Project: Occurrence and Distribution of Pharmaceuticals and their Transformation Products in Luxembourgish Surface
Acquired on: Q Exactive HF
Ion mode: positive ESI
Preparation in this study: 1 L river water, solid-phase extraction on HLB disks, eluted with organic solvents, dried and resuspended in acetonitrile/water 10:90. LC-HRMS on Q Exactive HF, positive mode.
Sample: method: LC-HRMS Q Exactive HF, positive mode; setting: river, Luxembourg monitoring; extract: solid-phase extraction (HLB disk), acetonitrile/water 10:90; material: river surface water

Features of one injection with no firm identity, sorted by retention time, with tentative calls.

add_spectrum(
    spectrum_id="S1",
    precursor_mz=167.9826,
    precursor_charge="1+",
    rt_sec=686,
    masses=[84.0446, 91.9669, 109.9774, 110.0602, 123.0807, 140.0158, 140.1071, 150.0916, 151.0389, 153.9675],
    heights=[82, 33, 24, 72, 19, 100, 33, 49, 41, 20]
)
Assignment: Not annotated.

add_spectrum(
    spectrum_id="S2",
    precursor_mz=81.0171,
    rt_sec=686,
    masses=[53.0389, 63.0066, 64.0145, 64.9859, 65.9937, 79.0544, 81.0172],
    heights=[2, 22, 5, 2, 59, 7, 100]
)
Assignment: Losses from the precursor: H2O to 63.0066.

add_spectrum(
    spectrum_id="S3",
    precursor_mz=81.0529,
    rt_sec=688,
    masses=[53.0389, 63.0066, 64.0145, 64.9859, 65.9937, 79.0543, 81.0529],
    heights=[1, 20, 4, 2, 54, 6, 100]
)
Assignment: Tentative composition C5H6N+. What was isolated is the M+1 isotope of that ion.

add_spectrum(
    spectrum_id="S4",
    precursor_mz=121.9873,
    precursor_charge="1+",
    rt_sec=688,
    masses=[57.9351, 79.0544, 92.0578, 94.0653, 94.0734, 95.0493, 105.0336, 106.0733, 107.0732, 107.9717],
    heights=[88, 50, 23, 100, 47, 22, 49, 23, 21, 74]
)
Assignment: No confident match or formula.

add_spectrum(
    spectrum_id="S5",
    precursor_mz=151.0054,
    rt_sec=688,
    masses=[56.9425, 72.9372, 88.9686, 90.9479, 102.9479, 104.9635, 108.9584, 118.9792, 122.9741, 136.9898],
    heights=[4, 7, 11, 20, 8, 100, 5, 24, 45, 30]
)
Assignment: Likely inorganic or metal-containing ion.

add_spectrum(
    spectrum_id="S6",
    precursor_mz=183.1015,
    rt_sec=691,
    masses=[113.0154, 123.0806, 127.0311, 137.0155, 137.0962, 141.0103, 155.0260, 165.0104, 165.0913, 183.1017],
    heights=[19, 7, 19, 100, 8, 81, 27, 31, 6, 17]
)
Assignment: C10H15O3+; most likely C10H14O3 as [M+H]+. No structure assigned. Some main peaks are unassigned, so the spectrum may be mixed.

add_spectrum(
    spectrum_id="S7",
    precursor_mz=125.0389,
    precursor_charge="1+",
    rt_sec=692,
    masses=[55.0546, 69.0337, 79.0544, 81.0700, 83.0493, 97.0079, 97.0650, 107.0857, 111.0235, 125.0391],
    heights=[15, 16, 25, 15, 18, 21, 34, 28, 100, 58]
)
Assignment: Losses from the precursor: C2H4 to 97.0079.

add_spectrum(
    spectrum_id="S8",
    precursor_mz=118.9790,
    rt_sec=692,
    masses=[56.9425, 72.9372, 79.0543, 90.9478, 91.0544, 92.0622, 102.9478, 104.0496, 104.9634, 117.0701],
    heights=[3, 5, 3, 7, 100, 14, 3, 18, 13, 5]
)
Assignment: Not annotated.

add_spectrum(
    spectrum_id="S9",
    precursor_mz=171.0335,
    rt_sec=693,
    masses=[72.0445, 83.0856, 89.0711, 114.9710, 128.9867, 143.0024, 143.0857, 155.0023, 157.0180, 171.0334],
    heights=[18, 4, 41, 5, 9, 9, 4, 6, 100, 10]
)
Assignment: Reads as calcium adduct ion (CaC7H10NNa+).

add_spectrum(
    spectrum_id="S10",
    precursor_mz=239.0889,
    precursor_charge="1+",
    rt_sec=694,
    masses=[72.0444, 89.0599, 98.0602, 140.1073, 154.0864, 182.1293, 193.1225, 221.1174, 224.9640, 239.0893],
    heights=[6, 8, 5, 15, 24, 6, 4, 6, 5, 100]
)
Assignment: The ion is C10H16NaO5+. This scan alone may not settle the call.

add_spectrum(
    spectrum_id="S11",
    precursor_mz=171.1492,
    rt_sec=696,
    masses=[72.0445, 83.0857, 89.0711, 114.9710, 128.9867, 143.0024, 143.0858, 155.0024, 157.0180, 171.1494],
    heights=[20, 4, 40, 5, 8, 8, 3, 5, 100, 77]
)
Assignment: Tentative composition C9H19N2O+.

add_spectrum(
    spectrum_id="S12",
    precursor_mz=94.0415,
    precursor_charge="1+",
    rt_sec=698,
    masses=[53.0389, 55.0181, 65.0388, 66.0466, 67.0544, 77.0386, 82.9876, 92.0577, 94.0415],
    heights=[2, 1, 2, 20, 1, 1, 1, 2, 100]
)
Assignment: Losses from the precursor: CO to 66.0466. Small ions: 77.0386 C6H5+, 65.0388 C5H5+, 53.0389 C4H5+.

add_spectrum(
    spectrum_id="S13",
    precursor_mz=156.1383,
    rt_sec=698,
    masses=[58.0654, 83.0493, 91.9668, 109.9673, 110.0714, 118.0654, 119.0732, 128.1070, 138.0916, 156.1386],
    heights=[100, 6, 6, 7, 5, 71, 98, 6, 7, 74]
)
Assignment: Tentative composition C9H18NO+.

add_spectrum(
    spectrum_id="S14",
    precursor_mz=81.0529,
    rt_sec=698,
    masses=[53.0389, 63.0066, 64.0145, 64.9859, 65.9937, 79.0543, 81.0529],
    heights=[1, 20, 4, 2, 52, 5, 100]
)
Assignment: Tentative composition C5H6N+. What was isolated is the M+1 isotope of that ion.

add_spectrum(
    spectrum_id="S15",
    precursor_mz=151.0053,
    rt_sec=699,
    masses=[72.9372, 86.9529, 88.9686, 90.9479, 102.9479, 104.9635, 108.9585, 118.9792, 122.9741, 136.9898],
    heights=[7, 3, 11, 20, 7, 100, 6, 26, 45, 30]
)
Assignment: Likely inorganic or metal-containing ion.
